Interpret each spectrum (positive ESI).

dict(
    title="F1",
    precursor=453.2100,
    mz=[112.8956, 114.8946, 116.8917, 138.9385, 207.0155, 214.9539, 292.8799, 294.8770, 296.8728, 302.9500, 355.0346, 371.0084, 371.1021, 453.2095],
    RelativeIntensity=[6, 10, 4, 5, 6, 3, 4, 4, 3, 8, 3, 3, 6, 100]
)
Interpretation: Best ion formula, uncertain: C18H38KO10+. This ion alone may not settle the call. RT = 0.4 min

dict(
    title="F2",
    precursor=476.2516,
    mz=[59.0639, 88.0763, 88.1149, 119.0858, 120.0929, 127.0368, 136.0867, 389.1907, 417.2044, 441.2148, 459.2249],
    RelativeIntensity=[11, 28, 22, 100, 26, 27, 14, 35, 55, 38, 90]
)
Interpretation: Mass differences fit NH3 to 459.2249, H2O + NH3 to 441.2148. Ranked ion formulas (unconfirmed): C26H33F3N3O2+ (score 0.65, explains 88%). If C26H33F3N3O2+: assigned ions: 459.2249 C26H30F3N2O2+, 441.2148 C26H28F3N2O+, 417.2044 C25H28F3O2+, 136.0867 C7H10N3+, 127.0368 C4H6F3O+, 120.0929 C4H11FN3+, 88.0763 C4H10NO+. RT = 0.5 min

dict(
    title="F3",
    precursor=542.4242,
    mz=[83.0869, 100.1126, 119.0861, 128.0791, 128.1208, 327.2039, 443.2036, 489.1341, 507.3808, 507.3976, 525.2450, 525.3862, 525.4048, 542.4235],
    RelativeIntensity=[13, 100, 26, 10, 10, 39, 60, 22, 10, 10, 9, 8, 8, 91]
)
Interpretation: By mass alone: 119.0861 C9H11+, 100.1126 C6H14N+. RT = 0.7 min

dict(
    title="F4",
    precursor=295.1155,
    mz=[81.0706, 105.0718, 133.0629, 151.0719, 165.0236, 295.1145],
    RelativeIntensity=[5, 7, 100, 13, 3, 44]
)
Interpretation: Best ion formula, uncertain: C15H19O6+. This scan alone may not settle the call. Much of the strong signal is not assigned to this ion. RT = 0.8 min

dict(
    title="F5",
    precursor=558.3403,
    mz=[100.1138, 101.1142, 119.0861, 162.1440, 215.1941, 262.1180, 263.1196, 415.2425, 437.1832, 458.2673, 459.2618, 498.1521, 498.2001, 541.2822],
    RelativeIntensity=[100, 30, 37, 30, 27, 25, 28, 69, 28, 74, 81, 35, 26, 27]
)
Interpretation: By mass alone: 119.0861 C9H11+. RT = 0.9 min

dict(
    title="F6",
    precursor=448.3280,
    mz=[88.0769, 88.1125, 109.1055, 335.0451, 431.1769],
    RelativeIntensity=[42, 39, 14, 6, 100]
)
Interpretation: By mass alone: 88.1125 C5H14N+, 88.0769 C4H10NO+. RT = 1.2 min

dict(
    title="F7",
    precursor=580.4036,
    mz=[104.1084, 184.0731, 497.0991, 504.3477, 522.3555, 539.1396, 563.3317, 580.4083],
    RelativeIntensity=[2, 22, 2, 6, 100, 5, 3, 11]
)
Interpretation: Best ion formula, uncertain: C27H59NNaO10+. This ion alone may not settle the call. Much of the strong signal is not assigned to this ion. RT = 1.6 min

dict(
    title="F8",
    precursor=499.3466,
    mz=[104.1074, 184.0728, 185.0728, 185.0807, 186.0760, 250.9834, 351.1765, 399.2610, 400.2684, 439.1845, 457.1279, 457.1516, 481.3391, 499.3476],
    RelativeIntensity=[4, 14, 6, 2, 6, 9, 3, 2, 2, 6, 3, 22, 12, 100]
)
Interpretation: By mass alone: 104.1074 C5H14NO+. Often a marker: 104.1074 (choline); isomers are possible. RT = 1.6 min

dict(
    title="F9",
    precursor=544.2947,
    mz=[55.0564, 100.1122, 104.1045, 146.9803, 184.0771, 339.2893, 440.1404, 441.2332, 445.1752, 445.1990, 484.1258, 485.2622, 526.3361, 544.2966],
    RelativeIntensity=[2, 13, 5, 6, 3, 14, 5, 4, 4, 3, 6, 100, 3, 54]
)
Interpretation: By mass alone: 100.1122 C6H14N+. Ranked ion formulas (unconfirmed): C23H46NO13+ (score 0.11, explains 62%). RT = 1.7 min

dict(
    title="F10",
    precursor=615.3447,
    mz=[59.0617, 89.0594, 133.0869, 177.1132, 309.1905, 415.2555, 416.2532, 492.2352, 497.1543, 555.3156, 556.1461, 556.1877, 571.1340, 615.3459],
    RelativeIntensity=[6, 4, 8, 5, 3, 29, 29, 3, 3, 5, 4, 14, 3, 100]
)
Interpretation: By mass alone: 133.0869 C6H13O3+, 89.0594 C4H9O2+. Often a marker: 133.0869 (polyethylene glycol unit); isomers are possible. RT = 1.7 min

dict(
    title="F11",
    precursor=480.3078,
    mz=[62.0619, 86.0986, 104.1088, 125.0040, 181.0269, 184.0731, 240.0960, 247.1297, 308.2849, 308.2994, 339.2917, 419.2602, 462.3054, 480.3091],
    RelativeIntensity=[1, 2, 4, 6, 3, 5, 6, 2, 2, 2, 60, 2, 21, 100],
    label=["", "", "", "", "C5H10O5P+", "C5H15NO4P+", "", "", "", "", "C21H39O3+", "", "", "C23H47NO7P+ precursor"]
)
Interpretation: Ion formula C23H47NO7P+; adduct and structure open. Likely class: Glycerophospholipids. This scan alone may not settle the call. RT = 1.8 min

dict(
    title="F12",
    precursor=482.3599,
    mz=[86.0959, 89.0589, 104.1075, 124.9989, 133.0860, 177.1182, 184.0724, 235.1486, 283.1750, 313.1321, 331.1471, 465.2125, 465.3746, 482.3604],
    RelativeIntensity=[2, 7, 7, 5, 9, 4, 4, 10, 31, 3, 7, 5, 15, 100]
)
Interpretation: C24H53NO6P+; most likely C24H52NO6P as [M+H]+. No structure assigned. RT = 1.9 min

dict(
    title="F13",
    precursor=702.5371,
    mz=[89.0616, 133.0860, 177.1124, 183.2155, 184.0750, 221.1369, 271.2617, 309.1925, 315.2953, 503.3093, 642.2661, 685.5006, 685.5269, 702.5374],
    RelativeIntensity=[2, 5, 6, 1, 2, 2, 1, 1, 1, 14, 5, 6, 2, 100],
    label=["", "C6H13O3+", "C8H17O4+", "", "C12H10NO+", "", "", "C14H29O7+", "", "C22H47O12+", "", "", "", "C35H76NO12+ precursor"]
)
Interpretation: Best ion formula, uncertain: C35H76NO12+. RT = 1.9 min.
Possible structures for C35H72O12 [M+NH4]+ (probability): CCCCCCCCCCCCCOCCOCCOCCOCCOCCOCCOCCOCCOCCOCCOCCO 0.13; CCCCCCCCCCCC(C)OCCOCCOCCOCCOCCOCCOCCOCCOCCOCCOCCO (in silico) 0.08; something else 0.79

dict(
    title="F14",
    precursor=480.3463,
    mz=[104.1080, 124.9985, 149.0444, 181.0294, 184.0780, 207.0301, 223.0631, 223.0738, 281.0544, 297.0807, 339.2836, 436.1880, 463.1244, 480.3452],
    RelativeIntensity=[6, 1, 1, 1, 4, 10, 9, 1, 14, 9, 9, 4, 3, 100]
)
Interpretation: Likely siloxane background ion. RT = 1.9 min

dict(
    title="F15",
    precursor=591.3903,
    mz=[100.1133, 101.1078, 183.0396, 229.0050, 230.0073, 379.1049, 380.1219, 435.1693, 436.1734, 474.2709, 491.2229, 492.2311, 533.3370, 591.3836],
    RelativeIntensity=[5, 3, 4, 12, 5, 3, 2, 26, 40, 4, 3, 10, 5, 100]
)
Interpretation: By mass alone: 101.1078 C5H13N2+, 100.1133 C6H14N+. RT = 1.9 min

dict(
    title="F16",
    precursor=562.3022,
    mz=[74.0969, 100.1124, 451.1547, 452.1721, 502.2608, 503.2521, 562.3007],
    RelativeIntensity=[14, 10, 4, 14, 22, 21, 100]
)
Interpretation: By mass alone: 100.1124 C6H14N+, 74.0969 C4H12N+. RT = 2.2 min

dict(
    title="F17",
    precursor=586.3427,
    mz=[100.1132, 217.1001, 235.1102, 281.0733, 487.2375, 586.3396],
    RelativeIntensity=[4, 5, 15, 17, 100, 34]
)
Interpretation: Ranked ion formulas (unconfirmed): C30H54NO6P2+ (score 0.30, explains 100%). RT = 2.2 min

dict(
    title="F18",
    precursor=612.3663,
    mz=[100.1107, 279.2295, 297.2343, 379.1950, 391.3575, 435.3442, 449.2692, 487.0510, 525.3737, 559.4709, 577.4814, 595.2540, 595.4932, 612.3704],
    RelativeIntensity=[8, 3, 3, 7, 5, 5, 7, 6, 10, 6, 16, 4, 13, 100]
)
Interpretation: Not annotated. RT = 2.3 min

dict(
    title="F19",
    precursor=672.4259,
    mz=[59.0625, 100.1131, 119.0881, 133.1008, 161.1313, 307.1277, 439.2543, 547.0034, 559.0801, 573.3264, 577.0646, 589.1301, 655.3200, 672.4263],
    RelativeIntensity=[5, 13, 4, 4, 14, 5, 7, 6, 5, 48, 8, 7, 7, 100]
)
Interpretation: By mass alone: 133.1008 C10H13+, 100.1131 C6H14N+. RT = 3.8 min

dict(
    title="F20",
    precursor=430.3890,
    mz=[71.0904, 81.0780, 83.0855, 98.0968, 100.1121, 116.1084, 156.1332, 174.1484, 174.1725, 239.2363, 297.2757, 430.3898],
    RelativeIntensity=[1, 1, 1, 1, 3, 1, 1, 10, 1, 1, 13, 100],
    label=["", "", "C6H11+", "C6H12N+", "C6H14N+", "", "", "C9H20NO2+", "", "C16H31O+", "", "C25H52NO4+ precursor"]
)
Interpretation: Ion formula C25H52NO4+; adduct and structure open. Likely class: Fatty Acyls. This scan alone may not settle the call. RT = 4.0 min

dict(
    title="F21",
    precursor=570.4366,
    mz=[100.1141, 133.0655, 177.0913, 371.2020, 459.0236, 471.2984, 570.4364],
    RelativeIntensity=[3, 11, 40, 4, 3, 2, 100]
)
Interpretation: Ranked ion formulas (unconfirmed): C32H60NO7+ (score 0.34, explains 56%). RT = 4.0 min

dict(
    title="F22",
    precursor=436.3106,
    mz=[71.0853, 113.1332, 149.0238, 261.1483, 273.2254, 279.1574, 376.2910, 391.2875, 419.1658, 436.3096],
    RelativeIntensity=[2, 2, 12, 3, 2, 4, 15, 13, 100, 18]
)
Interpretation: Mass differences fit CH3NO to 391.2875, C2H4O2 to 376.2910. RT = 4.5 min

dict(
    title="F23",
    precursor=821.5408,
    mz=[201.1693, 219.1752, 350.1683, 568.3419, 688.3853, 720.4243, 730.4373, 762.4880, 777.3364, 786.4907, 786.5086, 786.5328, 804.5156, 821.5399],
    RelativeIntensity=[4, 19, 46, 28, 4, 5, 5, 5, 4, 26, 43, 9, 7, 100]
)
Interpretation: Mass differences fit NH3 to 804.5156, H2O + NH3 to 786.5086. RT = 4.5 min

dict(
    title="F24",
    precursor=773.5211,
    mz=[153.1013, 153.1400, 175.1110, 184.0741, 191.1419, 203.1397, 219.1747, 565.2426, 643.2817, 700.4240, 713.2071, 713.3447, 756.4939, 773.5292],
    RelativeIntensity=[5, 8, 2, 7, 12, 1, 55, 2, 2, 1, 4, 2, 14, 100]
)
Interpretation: Mass differences fit NH3 to 756.4939. By mass alone: 153.1400 C9H17N2+. RT = 4.7 min

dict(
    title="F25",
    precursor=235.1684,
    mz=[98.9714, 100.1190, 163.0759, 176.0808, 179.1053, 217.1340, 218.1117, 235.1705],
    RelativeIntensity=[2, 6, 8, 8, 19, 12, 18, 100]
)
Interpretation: Best ion formula, uncertain: C15H23O2+. This scan alone may not settle the call. RT = 4.9 min

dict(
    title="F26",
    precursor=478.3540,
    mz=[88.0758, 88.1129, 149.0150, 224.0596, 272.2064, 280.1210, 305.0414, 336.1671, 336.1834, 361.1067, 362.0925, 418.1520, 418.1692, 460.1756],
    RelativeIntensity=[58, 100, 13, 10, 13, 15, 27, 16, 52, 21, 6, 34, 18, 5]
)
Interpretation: By mass alone: 88.1129 C5H14N+, 88.0758 C4H10NO+. RT = 5.0 min

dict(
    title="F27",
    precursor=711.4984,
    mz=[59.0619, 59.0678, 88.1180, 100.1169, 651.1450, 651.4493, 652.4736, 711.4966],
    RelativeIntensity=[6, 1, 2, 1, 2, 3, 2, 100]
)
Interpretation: Best ion formula, uncertain: C40H72O8P+. This ion alone may not settle the call. RT = 5.1 min

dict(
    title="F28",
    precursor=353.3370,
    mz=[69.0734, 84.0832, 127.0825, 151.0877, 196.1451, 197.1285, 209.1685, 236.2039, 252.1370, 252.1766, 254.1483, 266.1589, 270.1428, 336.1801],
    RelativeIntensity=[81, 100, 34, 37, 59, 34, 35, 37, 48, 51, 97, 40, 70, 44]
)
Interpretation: Not annotated. RT = 5.1 min

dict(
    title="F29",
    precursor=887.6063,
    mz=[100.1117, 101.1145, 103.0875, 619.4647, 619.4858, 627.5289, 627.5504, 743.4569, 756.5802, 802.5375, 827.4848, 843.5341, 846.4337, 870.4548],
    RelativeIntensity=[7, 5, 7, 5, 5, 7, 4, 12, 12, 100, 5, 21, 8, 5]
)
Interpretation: By mass alone: 103.0875 C4H11N2O+, 100.1117 C6H14N+. RT = 5.7 min

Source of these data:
Organism: Homo sapiens
Study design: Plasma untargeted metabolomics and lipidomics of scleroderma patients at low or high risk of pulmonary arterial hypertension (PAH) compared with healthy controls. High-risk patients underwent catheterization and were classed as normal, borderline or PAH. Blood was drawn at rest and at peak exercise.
Clinical group: scleroderma with PAH
Treatment: rest
Material: plasma
Method: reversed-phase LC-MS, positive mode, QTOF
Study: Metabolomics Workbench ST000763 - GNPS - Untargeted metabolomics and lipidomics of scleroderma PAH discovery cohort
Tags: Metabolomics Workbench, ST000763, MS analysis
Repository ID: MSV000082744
